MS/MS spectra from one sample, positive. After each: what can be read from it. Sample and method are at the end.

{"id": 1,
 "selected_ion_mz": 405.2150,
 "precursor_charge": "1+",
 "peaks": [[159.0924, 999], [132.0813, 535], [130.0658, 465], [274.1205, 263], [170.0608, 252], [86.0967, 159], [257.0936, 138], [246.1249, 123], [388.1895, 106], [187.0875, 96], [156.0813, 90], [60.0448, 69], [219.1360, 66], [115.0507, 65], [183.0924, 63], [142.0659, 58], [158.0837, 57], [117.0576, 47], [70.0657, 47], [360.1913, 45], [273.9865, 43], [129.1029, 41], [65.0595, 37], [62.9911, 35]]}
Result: [M+H]+ of C20H28N4O5; a weak lead is CCC(C)C(NC(=O)C(CO)NC(=O)C(N)Cc1c[nH]c2ccccc12)C(=O)O or something close to it. Class: Polypeptides. tR 264 s.
Candidates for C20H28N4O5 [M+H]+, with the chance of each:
CCC(C)C(NC(=O)C(CO)NC(=O)C(N)Cc1c[nH]c2ccccc12)C(=O)O 0.11
CC(C)CC(NC(=O)C(CO)NC(=O)C(N)Cc1c[nH]c2ccccc12)C(=O)O 0.04
not listed 0.85
Assigned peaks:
60.0448 C2H6NO+
70.0657 C4H8N+
86.0967 C5H12N+
115.0507 C4H7N2O2+
129.1029 C6H13N2O+
130.0658 C9H8N+
132.0813 C9H10N+
142.0659 C10H8N+
156.0813 C11H10N+
159.0924 C10H11N2+
170.0608 C11H8NO+
183.0924 C12H11N2+
187.0875 C11H11N2O+
219.1360 C9H19N2O4+
246.1249 C13H16N3O2+
257.0936 C14H13N2O3+
274.1205 C14H16N3O3+
360.1913 C19H26N3O4+ loss of CH3NO
388.1895 C20H26N3O5+ loss of NH3

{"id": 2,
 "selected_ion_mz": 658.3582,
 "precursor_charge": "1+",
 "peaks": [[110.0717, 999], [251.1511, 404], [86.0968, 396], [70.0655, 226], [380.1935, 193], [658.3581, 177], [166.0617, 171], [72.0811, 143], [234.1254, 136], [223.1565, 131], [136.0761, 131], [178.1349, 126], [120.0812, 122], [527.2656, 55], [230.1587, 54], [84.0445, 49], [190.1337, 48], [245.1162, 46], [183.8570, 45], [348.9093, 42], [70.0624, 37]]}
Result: Tentative composition C32H48N7O8+. This spectrum alone may not be enough to confirm it. tR 250 s.
Assigned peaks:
70.0655 C4H8N+
72.0811 C4H10N+
84.0445 C4H6NO+
86.0968 C5H12N+
110.0717 C5H8N3+
120.0812 C8H10N+
136.0761 C8H10NO+
166.0617 C7H8N3O2+
178.1349 C10H16N3+
190.1337 C11H16N3+
234.1254 C12H16N3O2+
380.1935 C17H26N5O5+
658.3581 precursor

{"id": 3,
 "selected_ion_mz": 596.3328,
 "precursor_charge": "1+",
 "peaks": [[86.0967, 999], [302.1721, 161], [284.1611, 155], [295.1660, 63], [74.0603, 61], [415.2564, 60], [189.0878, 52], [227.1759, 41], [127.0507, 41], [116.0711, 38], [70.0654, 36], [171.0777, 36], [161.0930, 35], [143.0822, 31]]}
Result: Tentative composition C28H46N5O9+. This ion alone may not settle the call. tR 252 s.
Assigned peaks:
74.0603 C3H8NO+
86.0967 C5H12N+
127.0507 C5H7N2O2+
189.0878 C7H13N2O4+
227.1759 C12H23N2O2+
284.1611 C13H22N3O4+
295.1660 C15H23N2O4+
302.1721 C13H24N3O5+
415.2564 C19H35N4O6+

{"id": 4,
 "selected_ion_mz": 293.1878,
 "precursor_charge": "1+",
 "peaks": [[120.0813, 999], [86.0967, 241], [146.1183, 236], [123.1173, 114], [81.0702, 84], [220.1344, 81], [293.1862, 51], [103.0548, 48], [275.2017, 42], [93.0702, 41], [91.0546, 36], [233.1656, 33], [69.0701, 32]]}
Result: [M+H]+ of C16H24N2O3; a weak lead is COC(=O)C(CC(C)C)NC(=O)C(N)Cc1ccccc1 or something close to it. This scan alone may not settle the call. tR 280 s.
Candidates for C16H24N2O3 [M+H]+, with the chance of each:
COC(=O)C(CC(C)C)NC(=O)C(N)Cc1ccccc1 0.37
COC(=O)C(Cc1ccccc1)NC(=O)C(N)CC(C)C 0.06
not listed 0.57
Assigned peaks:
81.0702 C6H9+
86.0967 C5H12N+
93.0702 C7H9+
103.0548 C8H7+
120.0813 C8H10N+
123.1173 C9H15+
146.1183 C7H16NO2+
220.1344 C13H18NO2+ loss of C3H7NO
293.1862 precursor

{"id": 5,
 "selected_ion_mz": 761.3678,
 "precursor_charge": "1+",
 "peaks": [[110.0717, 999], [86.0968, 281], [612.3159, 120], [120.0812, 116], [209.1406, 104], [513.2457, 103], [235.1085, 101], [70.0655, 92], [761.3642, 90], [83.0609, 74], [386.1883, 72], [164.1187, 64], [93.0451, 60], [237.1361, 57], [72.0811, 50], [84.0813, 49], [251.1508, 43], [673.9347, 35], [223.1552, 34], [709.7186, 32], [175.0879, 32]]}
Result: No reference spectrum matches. No confident formula. Low-mass fragments fit 120.0812 C8H10N+, 86.0968 C5H12N+, 83.0609 C4H7N2+, 72.0811 C4H10N+, 70.0655 C4H8N+. tR 264 s.

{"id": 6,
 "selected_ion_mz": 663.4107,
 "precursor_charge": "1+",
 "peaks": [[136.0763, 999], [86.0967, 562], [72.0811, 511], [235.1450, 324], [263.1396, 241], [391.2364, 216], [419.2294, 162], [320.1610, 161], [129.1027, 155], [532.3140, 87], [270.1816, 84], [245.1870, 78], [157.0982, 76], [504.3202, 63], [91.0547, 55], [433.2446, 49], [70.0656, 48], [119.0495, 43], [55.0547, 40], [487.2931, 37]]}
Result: Likely formula C33H54N6O8 ([M+H]+, ion C33H55N6O8+). tR 287 s.
Candidates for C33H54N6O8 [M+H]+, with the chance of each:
CCC(C)C(NC(N)=O)C(=O)NC(Cc1ccc(O)cc1)C(=O)NC(C(=O)NC(CC(C)C)C(=O)NC(C(=O)O)C(C)C)C(C)CC (in silico) 0.11
not listed 0.89
Assigned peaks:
55.0547 C4H7+
70.0656 C4H8N+
72.0811 C4H10N+
86.0967 C5H12N+
91.0547 C7H7+
119.0495 C8H7O+
129.1027 C6H13N2O+
136.0763 C8H10NO+
157.0982 C7H13N2O2+
235.1450 C13H19N2O2+
245.1870 C12H25N2O3+
263.1396 C14H19N2O3+
270.1816 C13H24N3O3+
320.1610 C16H22N3O4+
532.3140 C27H42N5O6+

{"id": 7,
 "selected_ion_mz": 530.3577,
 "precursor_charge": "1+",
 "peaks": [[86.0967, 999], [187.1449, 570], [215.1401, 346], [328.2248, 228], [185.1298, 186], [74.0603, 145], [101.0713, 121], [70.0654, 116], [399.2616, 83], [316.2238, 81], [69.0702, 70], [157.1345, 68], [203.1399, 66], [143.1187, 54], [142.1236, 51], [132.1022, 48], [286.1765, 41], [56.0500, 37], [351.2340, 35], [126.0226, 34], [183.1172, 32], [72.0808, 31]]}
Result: Likely formula C25H47N5O7 ([M+H]+, ion C25H48N5O7+). tR 277 s.
Candidates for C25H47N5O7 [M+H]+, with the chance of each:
CC(C)CC(N)C(=O)NC(C(=O)NC(C)C(=O)NC(CC(C)C)C(=O)NC(CC(C)C)C(=O)O)C(C)O 0.09
CCC(C)C(NC(=O)C(NC(=O)C(C)NC(=O)C(CC(C)C)NC(=O)C(N)CC(C)C)C(C)O)C(=O)O 0.08
CCC(C)C(NC(=O)C(C)NC(=O)C(NC(=O)C(NC(=O)C(N)CC(C)C)C(C)O)C(C)CC)C(=O)O (in silico) 0.06
CCC(C)C(NC(=O)C(N)C(C)O)C(=O)NC(C(=O)NC(C(=O)NC(C)C(=O)O)C(C)CC)C(C)CC (in silico) 0.04
not listed 0.73
Assigned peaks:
69.0702 C5H9+
70.0654 C4H8N+
74.0603 C3H8NO+
86.0967 C5H12N+
101.0713 C4H9N2O+
132.1022 C6H14NO2+
142.1236 C8H16NO+
143.1187 C7H15N2O+
157.1345 C8H17N2O+
185.1298 C9H17N2O2+
187.1449 C9H19N2O2+
203.1399 C9H19N2O3+
215.1401 C10H19N2O3+
286.1765 C13H24N3O4+
316.2238 C15H30N3O4+
328.2248 C16H30N3O4+
399.2616 C19H35N4O5+

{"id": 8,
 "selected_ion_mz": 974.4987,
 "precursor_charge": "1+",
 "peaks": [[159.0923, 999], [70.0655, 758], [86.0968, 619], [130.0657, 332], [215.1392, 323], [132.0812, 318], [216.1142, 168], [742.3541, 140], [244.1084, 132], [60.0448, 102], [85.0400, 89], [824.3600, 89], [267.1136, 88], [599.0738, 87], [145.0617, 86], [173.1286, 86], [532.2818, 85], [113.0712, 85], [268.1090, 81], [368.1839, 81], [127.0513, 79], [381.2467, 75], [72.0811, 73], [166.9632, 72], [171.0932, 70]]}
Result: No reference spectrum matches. No confident formula. Low-mass fragments fit 132.0812 C9H10N+, 130.0657 C9H8N+, 113.0712 C5H9N2O+, 86.0968 C5H12N+, 85.0400 C3H5N2O+, 72.0811 C4H10N+, 70.0655 C4H8N+, 60.0448 C2H6NO+. tR 267 s.

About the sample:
Organism: Mus musculus
Instrument: Q Exactive
Study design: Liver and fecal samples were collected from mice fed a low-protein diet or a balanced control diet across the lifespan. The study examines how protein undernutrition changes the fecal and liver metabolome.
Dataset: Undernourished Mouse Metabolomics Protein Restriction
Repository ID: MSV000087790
